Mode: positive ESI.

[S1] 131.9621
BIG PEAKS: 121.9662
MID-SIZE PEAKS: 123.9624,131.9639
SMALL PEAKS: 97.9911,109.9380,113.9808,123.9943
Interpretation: Likely inorganic or metal-containing ion. (p = 0.80). Elutes at 8.8 min.

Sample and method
Organism or sample type: Citrus sinensis
Acquired on: maXis 4G
Extract: ethanol
Material: leaf
Strain: Valencia orange
Data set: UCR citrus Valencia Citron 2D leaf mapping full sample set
